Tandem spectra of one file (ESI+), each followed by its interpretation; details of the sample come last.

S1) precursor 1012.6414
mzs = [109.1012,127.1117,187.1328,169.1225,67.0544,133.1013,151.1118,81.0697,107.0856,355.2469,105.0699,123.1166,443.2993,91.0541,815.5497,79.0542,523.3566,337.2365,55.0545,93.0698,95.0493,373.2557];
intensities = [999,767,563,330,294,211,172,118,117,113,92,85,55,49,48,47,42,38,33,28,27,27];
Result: By mass alone: 133.1013 C10H13+, 123.1166 C9H15+, 109.1012 C8H13+, 107.0856 C8H11+, 105.0699 C8H9+, 81.0697 C6H9+, 67.0544 C5H7+. Retention time: 8.5 min.

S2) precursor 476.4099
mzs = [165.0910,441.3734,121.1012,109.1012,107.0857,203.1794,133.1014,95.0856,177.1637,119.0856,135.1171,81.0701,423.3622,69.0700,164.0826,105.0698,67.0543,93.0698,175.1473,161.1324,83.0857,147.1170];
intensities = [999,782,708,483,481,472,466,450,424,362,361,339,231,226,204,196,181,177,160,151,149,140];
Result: Likely formula C30H50O3 ([M+NH4]+, ion C30H54NO3+). A better scan would help confirm this. (p = 0.76). Retention time: 8.7 min.
Peak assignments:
m/z 67.0543 C5H7+
m/z 69.0700 C5H9+
m/z 81.0701 C6H9+
m/z 83.0857 C6H11+
m/z 93.0698 C7H9+
m/z 95.0856 C7H11+
m/z 105.0698 C8H9+
m/z 107.0857 C8H11+
m/z 109.1012 C8H13+
m/z 119.0856 C9H11+
m/z 121.1012 C9H13+
m/z 133.1014 C10H13+
m/z 135.1171 C10H15+
m/z 147.1170 C11H15+
m/z 161.1324 C12H17+
m/z 164.0826 C10H12O2+•
m/z 165.0910 C10H13O2+
m/z 175.1473 C13H19+
m/z 177.1637 C13H21+
m/z 203.1794 C15H23+
m/z 423.3622 C30H47O+ (loss of 2 H2O + NH3)
m/z 441.3734 C30H49O2+ (loss of H2O + NH3)

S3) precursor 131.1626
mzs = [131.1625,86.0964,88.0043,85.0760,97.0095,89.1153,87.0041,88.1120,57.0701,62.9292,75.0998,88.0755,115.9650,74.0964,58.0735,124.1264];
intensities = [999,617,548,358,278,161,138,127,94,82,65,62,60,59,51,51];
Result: Ion formula C8H20N+; adduct and structure open. The selected precursor is its M+1 isotope peak. Retention time: 9.1 min.

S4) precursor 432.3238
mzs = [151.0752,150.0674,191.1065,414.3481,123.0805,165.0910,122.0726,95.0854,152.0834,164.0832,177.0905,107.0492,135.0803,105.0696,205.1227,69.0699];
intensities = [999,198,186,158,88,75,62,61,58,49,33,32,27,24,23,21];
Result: By mass alone: 95.0854 C7H11+. Ranked ion formulas (unconfirmed): C25H42N3O3+ (score 0.40, explains 93%); C23H47NO4P+ (score 0.13, explains 93%). Retention time: 9.3 min.

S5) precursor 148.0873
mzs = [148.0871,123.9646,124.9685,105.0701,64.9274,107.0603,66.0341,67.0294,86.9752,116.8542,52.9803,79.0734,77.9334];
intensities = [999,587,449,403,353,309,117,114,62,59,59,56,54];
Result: Ion formula C8H10N3+; adduct and structure open. Retention time: 9.8 min.

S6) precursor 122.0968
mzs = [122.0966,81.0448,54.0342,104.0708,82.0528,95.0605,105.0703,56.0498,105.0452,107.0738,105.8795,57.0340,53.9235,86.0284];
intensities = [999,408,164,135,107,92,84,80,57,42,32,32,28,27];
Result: Likely formula C8H11N ([M+H]+, ion C8H12N+). Retention time: 9.9 min.

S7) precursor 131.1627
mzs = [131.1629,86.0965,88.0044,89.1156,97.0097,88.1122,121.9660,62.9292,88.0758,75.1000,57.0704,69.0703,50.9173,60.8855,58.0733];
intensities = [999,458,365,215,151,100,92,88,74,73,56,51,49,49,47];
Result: Ion formula C8H20N+; adduct and structure open. The selected precursor is its M+1 isotope peak. Retention time: 10.0 min.

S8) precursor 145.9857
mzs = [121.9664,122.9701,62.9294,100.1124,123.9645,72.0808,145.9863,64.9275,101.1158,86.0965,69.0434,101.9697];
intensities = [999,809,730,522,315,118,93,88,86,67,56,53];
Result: No annotation. Retention time: 10.0 min.

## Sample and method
Source: Mus musculus
Mass spectrometer: Q Exactive
Study: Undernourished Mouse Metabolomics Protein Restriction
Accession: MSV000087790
